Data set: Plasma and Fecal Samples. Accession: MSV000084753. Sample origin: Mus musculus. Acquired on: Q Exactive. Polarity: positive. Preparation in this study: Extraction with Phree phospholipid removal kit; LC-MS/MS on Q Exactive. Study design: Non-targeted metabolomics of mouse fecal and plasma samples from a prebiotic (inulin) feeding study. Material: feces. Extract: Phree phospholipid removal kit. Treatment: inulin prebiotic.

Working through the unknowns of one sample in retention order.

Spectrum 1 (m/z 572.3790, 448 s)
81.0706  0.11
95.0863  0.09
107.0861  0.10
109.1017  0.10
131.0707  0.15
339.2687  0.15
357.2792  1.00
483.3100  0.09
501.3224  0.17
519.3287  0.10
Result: Tentative composition C30H54NO9+. Much of the strong signal is not assigned to this ion.

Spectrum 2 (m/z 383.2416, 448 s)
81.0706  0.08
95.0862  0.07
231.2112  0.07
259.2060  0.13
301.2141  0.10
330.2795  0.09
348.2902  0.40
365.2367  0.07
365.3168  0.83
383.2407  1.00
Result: Fragments with one fitting formula: 95.0862 C7H11+, 81.0706 C6H9+.

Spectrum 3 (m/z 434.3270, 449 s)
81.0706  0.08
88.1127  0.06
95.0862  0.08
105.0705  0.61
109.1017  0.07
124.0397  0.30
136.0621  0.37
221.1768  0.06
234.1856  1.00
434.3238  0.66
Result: Fragments with one fitting formula: 136.0621 C5H6N5+, 124.0397 C6H6NO2+, 109.1017 C8H13+, 105.0705 C8H9+, 95.0862 C7H11+, 88.1127 C5H14N+, 81.0706 C6H9+. Often a marker: 136.0621 (protonated adenine); isomers are possible.

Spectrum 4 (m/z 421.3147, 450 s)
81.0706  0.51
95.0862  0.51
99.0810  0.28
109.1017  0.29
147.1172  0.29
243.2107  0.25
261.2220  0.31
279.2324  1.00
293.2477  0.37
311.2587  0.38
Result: Fragments with one fitting formula: 147.1172 C11H15+, 109.1017 C8H13+, 99.0810 C6H11O+, 95.0862 C7H11+, 81.0706 C6H9+.

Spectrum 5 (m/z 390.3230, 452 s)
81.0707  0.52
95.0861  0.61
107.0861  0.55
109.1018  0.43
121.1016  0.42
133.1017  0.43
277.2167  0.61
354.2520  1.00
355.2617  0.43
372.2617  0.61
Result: Fragments with one fitting formula: 133.1017 C10H13+, 121.1016 C9H13+, 109.1018 C8H13+, 107.0861 C8H11+, 95.0861 C7H11+, 81.0707 C6H9+.

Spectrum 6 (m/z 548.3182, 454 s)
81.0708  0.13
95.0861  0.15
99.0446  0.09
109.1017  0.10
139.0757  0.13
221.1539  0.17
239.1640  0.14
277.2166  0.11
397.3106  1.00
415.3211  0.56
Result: Formula candidates: C28H47NNaO8+ (100% of fragment height). Fragments with one fitting formula: 109.1017 C8H13+, 99.0446 C5H7O2+, 95.0861 C7H11+, 81.0708 C6H9+.

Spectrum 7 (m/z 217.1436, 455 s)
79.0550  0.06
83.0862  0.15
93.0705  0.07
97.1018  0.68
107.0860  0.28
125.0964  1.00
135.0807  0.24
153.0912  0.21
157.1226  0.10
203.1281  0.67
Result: Likely Dimethyl azelate, COC(=O)CCCCCCCC(=O)OC (C11H20O4, [M+H]+). Likely class: Fatty Acyls.
Ranked candidates for C11H20O4 [M+H]+: Dimethyl azelate, COC(=O)CCCCCCCC(=O)OC 71% | 10-Methoxy-10-oxodecanoic acid, COC(=O)CCCCCCCCC(=O)O 4% | something else 25%
Peaks: 79.0550 C6H7+ loss of C5H14O4 | 83.0862 C6H11+ loss of C5H10O4 | 93.0705 C7H9+ loss of C4H12O4 | 97.1018 C7H13+ loss of C4H8O4 | 107.0860 C8H11+ loss of C3H10O4 | 125.0964 C8H13O+ loss of C3H8O3 | 135.0807 C9H11O+ loss of C2H10O3 | 153.0912 C9H13O2+ loss of C2H8O2 | 157.1226 C9H17O2+ from *CCCCCCCC(=O)OC | 203.1281 C10H19O4+ loss of CH2

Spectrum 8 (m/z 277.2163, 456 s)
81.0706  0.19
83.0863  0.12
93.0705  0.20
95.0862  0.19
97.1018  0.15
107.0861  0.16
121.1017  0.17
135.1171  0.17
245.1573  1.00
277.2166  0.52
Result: Ion formula C18H29O2+; adduct and structure open.
Peaks: 81.0706 C6H9+ loss of C12H20O2 | 83.0863 C6H11+ loss of C12H18O2 | 93.0705 C7H9+ loss of C11H20O2 | 95.0862 C7H11+ loss of C11H18O2 | 97.1018 C7H13+ loss of C11H16O2 | 107.0861 C8H11+ loss of C10H18O2 | 121.1017 C9H13+ loss of C9H16O2 | 135.1171 C10H15+ loss of C8H14O2 | 277.2166 precursor

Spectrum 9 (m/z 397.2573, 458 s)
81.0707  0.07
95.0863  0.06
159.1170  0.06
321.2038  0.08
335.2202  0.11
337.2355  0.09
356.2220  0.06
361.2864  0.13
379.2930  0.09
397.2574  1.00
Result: Ion formula C20H38NaO6+; adduct and structure open. Another ion of the same compound would help confirm this.
Peaks: 81.0707 C6H9+ | 95.0863 C7H11+ | 159.1170 C12H15+ | 321.2038 C17H30NaO4+ loss of C3H8O2 | 335.2202 C18H32NaO4+ loss of C2H6O2 | 337.2355 C18H34NaO4+ loss of C2H4O2 | 397.2574 precursor

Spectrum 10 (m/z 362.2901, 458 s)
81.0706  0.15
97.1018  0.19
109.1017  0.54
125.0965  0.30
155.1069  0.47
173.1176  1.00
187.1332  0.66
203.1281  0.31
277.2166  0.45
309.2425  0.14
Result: Ion C19H40NO5+, likely [M+NH4]+ of C19H36O5; structure open. Likely class: Fatty Acyls.
Peaks: 81.0706 C6H9+ | 97.1018 C7H13+ | 109.1017 C8H13+ | 125.0965 C8H13O+ | 155.1069 C9H15O2+ | 173.1176 C9H17O3+ loss of C10H23NO2 | 187.1332 C10H19O3+ loss of C9H21NO2 | 203.1281 C10H19O4+ loss of C9H21NO | 277.2166 C18H29O2+ loss of CH11NO3 | 309.2425 C19H33O3+ loss of 2 H2O + NH3

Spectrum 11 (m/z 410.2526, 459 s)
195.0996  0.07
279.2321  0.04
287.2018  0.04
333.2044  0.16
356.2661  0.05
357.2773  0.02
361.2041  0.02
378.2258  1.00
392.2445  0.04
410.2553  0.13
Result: Formula candidates: C20H37NNaO6+ (83% of fragment height). Mass differences fit CH4O to 378.2258.

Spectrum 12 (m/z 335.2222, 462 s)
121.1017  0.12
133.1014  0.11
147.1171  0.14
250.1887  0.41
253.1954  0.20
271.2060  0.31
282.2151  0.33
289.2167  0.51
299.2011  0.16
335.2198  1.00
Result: Mass differences fit 2 H2O to 299.2011, CH2O2 to 289.2167, CH2O2 + H2O to 271.2060. Fragments with one fitting formula: 147.1171 C11H15+, 133.1014 C10H13+, 121.1017 C9H13+.

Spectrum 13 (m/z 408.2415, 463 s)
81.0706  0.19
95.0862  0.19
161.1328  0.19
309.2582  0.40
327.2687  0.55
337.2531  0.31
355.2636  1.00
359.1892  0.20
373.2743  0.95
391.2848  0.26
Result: Tentative composition C19H38NO6S+. This scan alone may not settle the call. Much of the strong signal is not assigned to this ion.

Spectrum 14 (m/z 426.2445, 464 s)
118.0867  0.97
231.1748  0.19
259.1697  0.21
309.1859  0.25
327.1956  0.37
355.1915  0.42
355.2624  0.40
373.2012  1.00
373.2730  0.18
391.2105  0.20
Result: Fragments with one fitting formula: 118.0867 C5H12NO2+.

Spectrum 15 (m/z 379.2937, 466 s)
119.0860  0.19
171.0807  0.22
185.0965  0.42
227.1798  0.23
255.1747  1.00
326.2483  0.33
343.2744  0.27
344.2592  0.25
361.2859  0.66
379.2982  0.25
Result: Ion C22H39N2O3+, likely [M+H]+ of C22H38N2O3; structure open.
Peaks: 119.0860 C9H11+ | 171.0807 C12H11O+ | 185.0965 C13H13O+ loss of C9H26N2O2 | 326.2483 C22H32NO+ loss of 2 H2O + NH3 | 343.2744 C22H35N2O+ loss of 2 H2O | 344.2592 C22H34NO2+ loss of H2O + NH3 | 361.2859 C22H37N2O2+ loss of H2O | 379.2982 precursor
